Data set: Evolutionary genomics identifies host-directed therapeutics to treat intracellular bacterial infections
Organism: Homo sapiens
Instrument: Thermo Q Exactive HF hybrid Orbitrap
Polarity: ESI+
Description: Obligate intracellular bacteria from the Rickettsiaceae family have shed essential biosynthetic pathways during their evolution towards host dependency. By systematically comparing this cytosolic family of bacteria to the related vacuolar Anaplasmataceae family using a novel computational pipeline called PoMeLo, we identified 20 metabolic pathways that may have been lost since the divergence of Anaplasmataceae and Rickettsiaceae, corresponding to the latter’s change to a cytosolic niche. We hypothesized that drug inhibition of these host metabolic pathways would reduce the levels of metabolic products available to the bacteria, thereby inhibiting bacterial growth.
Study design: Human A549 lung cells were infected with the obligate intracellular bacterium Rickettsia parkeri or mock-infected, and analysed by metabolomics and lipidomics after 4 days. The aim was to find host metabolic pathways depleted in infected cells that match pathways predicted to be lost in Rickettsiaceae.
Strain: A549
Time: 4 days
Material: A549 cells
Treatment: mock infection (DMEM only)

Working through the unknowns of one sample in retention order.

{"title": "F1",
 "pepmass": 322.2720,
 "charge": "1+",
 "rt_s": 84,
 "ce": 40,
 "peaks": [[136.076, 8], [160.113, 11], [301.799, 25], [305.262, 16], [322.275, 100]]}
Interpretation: Ion formula C18H37NNaO2+; adduct and structure open. This ion alone may not settle the call.

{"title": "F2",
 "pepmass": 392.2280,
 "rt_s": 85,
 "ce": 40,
 "peaks": [[52.000, 2], [69.034, 11, "C4H5O+"], [112.946, 2], [113.060, 100, "C6H9O2+"], [138.036, 3], [149.024, 4], [156.962, 3], [204.820, 3], [252.207, 3], [301.777, 7]]}
Interpretation: [M+NH4]+ of C18H30O8; a weak lead is C=C(C)C(=O)OCCOCCOCCOCCOCCOC(=O)C(=C)C or something close to it. Confidence 0.52.
Candidates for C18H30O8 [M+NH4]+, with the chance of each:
- C=C(C)C(=O)OCCOCCOCCOCCOCCOC(=O)C(=C)C (0.37)
- not listed (0.63)

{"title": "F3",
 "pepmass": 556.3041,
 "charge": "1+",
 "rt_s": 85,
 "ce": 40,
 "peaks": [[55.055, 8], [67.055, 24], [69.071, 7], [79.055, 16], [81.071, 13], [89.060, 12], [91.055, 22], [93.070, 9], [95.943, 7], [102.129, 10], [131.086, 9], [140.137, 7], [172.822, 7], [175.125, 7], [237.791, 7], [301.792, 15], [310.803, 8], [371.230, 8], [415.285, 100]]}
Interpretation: Best ion formula, uncertain: C28H47NO8P+. A better scan would help confirm this.

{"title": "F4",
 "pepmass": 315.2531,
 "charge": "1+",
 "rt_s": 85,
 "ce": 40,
 "peaks": [[67.055, 15, "C5H7+"], [69.071, 41, "C5H9+"], [81.071, 18, "C6H9+"], [93.071, 20, "C7H9+"], [95.087, 25, "C7H11+"], [97.102, 19, "C7H13+"], [121.102, 40, "C9H13+"], [139.112, 62, "C9H15O+"], [185.117, 21], [203.128, 100], [259.191, 41], [301.786, 16]]}
Interpretation: Likely Dibutyl sebacate, CCCCOC(=O)CCCCCCCCC(=O)OCCCC (C18H34O4, [M+H]+). Confidence 0.88.
Candidates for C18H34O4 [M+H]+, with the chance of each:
- Dibutyl sebacate, CCCCOC(=O)CCCCCCCCC(=O)OCCCC (0.88)
- not listed (0.12)

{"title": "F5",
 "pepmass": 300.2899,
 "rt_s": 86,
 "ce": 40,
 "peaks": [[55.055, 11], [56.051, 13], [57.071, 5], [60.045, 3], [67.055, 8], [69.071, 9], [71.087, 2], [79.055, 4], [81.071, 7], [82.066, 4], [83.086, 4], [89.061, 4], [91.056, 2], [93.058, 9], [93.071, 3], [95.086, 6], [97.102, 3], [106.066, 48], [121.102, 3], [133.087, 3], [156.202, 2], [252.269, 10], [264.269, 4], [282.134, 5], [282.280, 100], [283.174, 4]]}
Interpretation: Likely formula C18H37NO2 ([M+H]+, ion C18H38NO2+).

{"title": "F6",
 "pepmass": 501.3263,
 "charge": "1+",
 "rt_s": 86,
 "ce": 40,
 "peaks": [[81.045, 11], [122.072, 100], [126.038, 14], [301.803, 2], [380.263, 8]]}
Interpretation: By mass alone: 122.072 C6H8N3+, 81.045 C4H5N2+.

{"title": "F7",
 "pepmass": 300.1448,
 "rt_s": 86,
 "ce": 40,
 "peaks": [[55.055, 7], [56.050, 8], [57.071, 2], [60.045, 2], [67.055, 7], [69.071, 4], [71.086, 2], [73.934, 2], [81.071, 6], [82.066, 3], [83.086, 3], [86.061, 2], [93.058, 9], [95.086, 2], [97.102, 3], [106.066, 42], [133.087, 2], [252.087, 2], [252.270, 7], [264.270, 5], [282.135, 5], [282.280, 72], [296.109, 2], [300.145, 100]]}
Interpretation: By mass alone: 106.066 C7H8N+, 81.071 C6H9+, 69.071 C5H9+, 67.055 C5H7+. The spectrum may be mixed.

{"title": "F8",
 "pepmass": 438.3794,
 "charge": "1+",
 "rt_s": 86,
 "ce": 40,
 "peaks": [[89.061, 52], [102.129, 36], [133.087, 39], [239.151, 100, "C10H23O6+"], [257.890, 22], [301.805, 36]]}
Interpretation: Best ion formula, uncertain: C23H52NO6+. Class: Organooxygen compounds. Confidence 0.75.
